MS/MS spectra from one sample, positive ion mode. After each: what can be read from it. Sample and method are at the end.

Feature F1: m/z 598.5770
- 580.5641 (1.00) "C37H74NO3+ (H2O lost)",
- 598.5791 (0.47) "C37H76NO4+ (precursor)",
- 576.5670 (0.37),
- 284.2957 (0.15) "C18H38NO+",
- 562.5405 (0.11),
- 266.2788 (0.08),
- 338.3311 (0.05)
C37H76NO4+; most likely C37H75NO4 as [M+H]+. No structure assigned. A better scan would help confirm this. Confidence 0.84. It comes off at 12.1 min.

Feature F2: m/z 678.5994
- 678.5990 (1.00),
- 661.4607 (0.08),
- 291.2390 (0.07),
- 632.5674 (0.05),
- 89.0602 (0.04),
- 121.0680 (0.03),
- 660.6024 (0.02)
Best ion formula, uncertain: C40H81NNaO5+. Another ion of the same compound would help confirm this. Confidence 0.79. It comes off at 11.9 min.

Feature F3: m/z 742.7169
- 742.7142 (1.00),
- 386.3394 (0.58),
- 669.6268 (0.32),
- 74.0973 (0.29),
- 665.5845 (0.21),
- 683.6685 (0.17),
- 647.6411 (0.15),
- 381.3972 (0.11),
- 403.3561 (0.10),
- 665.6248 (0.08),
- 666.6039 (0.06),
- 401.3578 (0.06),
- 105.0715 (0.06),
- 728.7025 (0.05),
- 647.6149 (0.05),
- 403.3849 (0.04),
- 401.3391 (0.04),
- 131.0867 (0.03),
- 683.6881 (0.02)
Candidate ion formulas, none certain: C48H92N3O2+ (75% of fragment height). Under C48H92N3O2+: assigned ions: 728.7025 C47H90N3O2+, 683.6881 C46H87N2O+, 683.6685 C47H87O2+, 669.6268 C44H81N2O2+, 647.6411 C42H83N2O2+, 403.3561 C27H47O2+, 401.3391 C27H45O2+, 386.3394 C26H44NO+, 131.0867 C10H11+, 105.0715 C8H9+, 74.0973 C4H12N+. It comes off at 12.4 min.

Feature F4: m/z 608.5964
- 590.5837 (1.00) "C39H76NO2+ (H2O lost)",
- 608.5951 (0.34) "C39H78NO3+ (precursor)",
- 352.3567 (0.17) "C23H46NO+",
- 256.2641 (0.11) "C16H34NO+",
- 572.5684 (0.11),
- 370.3853 (0.08),
- 590.6444 (0.05),
- 334.3333 (0.04)
Tentatively the lipid Cer 39:1;O2 (C39H77NO3, [M+H]+). Confidence 0.58. It comes off at 12.4 min.

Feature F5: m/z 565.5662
- 565.5649 (1.00) "C36H73N2O2+ (precursor)",
- 310.3102 (1.00) "C20H40NO+",
- 282.2789 (0.60) "C18H36NO+",
- 309.3296 (0.27) "C20H41N2+",
- 281.3001 (0.26),
- 327.3353 (0.23) "C20H43N2O+",
- 547.5854 (0.13),
- 299.3111 (0.12),
- 282.3012 (0.09),
- 299.2954 (0.05) "C19H39O2+",
- 309.3132 (0.04) "C21H41O+"
[M+H]+ of C36H72N2O2; probably N-[2-(hexadecanoylamino)ethyl]octadecanamide, CCCCCCCCCCCCCCCCCC(=O)NCCNC(=O)CCCCCCCCCCCCCCC or a near isomer. Confidence 0.73. It comes off at 12.1 min.
Structure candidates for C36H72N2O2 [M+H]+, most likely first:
  N-[2-(hexadecanoylamino)ethyl]octadecanamide, CCCCCCCCCCCCCCCCCC(=O)NCCNC(=O)CCCCCCCCCCCCCCC, p=0.73
  none of these, p=0.27

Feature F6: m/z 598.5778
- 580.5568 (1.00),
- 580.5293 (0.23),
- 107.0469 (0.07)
Best ion formula, uncertain: C37H76NO4+. Much of the strong signal is not assigned to this ion. It comes off at 11.9 min.

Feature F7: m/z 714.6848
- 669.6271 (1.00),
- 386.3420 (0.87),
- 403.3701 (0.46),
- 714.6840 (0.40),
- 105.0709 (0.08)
Losses from the precursor: C2H7N to 669.6271. Fragments with one fitting formula: 105.0709 C8H9+. Candidate ion formulas, none certain: C46H88N3O2+ (89% of fragment height). It comes off at 12.4 min.

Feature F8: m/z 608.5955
- 590.5856 (1.00) "C39H76NO2+ (H2O lost)",
- 608.5980 (0.23) "C39H78NO3+ (precursor)",
- 352.3527 (0.13),
- 256.2616 (0.09) "C16H34NO+",
- 334.3547 (0.08),
- 370.3753 (0.07)
Tentatively the lipid Cer 39:1;O2 (C39H77NO3, [M+H]+). Confidence 0.58. It comes off at 12.4 min.

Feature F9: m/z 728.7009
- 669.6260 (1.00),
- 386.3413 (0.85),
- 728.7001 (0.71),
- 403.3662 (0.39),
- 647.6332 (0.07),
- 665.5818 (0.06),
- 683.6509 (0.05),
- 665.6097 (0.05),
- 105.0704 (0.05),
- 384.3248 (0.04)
Losses from the precursor: C3H9N to 669.6260. Candidate ion formulas, none certain: C47H90N3O2+ (79% of fragment height). It comes off at 12.4 min.

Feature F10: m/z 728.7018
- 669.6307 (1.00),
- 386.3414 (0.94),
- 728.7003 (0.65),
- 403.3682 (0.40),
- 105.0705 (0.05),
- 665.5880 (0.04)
Losses from the precursor: C3H9N to 669.6307. Fragments with one fitting formula: 105.0705 C8H9+. Candidate ion formulas, none certain: C47H90N3O2+ (82% of fragment height). It comes off at 12.4 min.

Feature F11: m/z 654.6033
- 636.5933 (1.00) "C40H78NO4+ (H2O lost)",
- 654.5989 (0.88) "C40H80NO5+ (precursor)",
- 618.5812 (0.36) "C40H76NO3+ (2 H2O lost)",
- 280.2640 (0.19) "C18H34NO+",
- 262.2534 (0.14) "C18H32N+",
- 163.0759 (0.07) "C10H11O2+",
- 637.5729 (0.05) "C40H77O5+ (NH3 lost)",
- 600.5553 (0.05) "C36H74NO5+ (C4H6 lost)",
- 145.0627 (0.05),
- 298.2721 (0.05) "C18H36NO2+",
- 325.1526 (0.04),
- 95.0859 (0.04) "C7H11+"
Likely the lipid Cer 40:1;O4 (C40H79NO5, [M+H]+). A better scan would help confirm this. Confidence 0.75. It comes off at 12.3 min.

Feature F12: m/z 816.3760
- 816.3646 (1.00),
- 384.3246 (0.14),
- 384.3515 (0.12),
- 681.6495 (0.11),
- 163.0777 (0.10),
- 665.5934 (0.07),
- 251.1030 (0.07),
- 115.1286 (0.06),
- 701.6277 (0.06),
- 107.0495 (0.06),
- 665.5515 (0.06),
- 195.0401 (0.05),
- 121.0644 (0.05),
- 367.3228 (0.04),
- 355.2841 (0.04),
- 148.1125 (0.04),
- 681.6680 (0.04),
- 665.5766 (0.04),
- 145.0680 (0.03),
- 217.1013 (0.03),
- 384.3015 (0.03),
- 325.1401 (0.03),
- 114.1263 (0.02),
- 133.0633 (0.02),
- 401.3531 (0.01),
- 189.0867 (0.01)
Fragments with one fitting formula: 148.1125 C10H14N+, 114.1263 C7H16N+. It comes off at 12.4 min.

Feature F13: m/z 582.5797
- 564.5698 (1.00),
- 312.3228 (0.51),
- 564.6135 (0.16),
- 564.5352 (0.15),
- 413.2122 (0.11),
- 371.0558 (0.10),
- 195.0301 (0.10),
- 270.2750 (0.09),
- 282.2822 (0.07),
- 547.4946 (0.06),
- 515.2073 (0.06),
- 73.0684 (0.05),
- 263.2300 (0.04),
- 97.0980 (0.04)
[M+H]+ of Cer 37:0;O2, C37H75NO3. It comes off at 12.1 min.

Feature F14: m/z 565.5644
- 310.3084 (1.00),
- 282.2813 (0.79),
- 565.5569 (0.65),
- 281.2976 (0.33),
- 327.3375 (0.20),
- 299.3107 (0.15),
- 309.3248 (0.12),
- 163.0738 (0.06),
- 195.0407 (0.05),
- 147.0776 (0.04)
Candidate ion formulas, none certain: C36H73N2O2+ (70% of fragment height). It comes off at 12.1 min.

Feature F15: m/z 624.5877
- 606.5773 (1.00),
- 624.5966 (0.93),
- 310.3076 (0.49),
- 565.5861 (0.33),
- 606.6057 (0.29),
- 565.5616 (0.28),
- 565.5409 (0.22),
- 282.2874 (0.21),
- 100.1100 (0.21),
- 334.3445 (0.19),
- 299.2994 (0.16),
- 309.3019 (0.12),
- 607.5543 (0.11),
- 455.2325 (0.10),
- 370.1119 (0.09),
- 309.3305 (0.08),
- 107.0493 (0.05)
Best ion formula, uncertain: C39H78NO4+. A better scan would help confirm this. It comes off at 12.2 min.

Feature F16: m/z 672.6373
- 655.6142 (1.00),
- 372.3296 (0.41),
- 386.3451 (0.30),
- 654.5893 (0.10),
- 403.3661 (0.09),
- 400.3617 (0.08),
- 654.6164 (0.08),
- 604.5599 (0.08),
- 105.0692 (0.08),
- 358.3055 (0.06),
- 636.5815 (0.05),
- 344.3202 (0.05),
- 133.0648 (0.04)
Losses from the precursor: NH3 to 655.6142. Candidate ion formulas, none certain: C43H82N3O2+ (65% of fragment height). Under C43H82N3O2+: main product ions: 655.6142 C43H79N2O2+, 403.3661 C26H47N2O+, 386.3451 C26H44NO+, 372.3296 C25H42NO+, 133.0648 C9H9O+, 105.0692 C8H9+. It comes off at 12.1 min.

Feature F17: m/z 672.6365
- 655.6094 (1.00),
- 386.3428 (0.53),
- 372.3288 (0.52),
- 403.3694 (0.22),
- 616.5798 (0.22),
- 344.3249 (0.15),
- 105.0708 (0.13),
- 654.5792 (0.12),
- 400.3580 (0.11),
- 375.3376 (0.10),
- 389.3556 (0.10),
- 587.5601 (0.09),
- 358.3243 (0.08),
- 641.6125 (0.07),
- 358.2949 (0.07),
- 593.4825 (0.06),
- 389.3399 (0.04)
Losses from the precursor: NH3 to 655.6094. Candidate ion formulas, none certain: C43H82N3O2+ (92% of fragment height). Under C43H82N3O2+: main product ions: 655.6094 C43H79N2O2+, 616.5798 C39H74N3O2+, 403.3694 C26H47N2O+, 400.3580 C27H46NO+, 389.3556 C25H45N2O+, 389.3399 C26H45O2+, 386.3428 C26H44NO+, 375.3376 C24H43N2O+, 372.3288 C25H42NO+, 358.3243 C23H40N3+, 344.3249 C19H42N3O2+, 105.0708 C8H9+. It comes off at 12.1 min.

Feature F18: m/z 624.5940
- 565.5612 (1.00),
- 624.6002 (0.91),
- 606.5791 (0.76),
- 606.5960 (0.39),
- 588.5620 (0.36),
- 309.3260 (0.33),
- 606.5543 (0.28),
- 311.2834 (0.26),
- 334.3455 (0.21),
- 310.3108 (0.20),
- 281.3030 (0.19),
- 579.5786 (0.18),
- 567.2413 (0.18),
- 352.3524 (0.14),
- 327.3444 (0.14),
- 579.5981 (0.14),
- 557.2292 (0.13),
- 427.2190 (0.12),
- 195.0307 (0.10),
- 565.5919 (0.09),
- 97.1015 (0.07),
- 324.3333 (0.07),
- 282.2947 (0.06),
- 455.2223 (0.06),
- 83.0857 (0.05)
Fragments with one fitting formula: 97.1015 C7H13+, 83.0857 C6H11+. It comes off at 12.1 min.

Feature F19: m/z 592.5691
- 336.3232 (1.00) "C22H42NO+",
- 574.5491 (0.43),
- 574.5708 (0.28),
- 338.3466 (0.28),
- 354.3340 (0.20) "C22H44NO2+",
- 318.3086 (0.16),
- 322.3043 (0.14),
- 304.2869 (0.10) "C17H38NO3+",
- 324.3307 (0.09),
- 293.2366 (0.07),
- 347.3131 (0.05),
- 95.0866 (0.05) "C7H11+",
- 309.2948 (0.05),
- 97.1001 (0.05) "C7H13+"
Likely the lipid Cer 38:2;O2 (C38H73NO3, [M+H]+). A better scan would help confirm this. Confidence 0.83. It comes off at 12.0 min.

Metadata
MS platform: TripleTOF 5600
Method: positive mode, TripleTOF 5600
Run type: pooled QC
Dataset: Nitrogen deposition soil samples
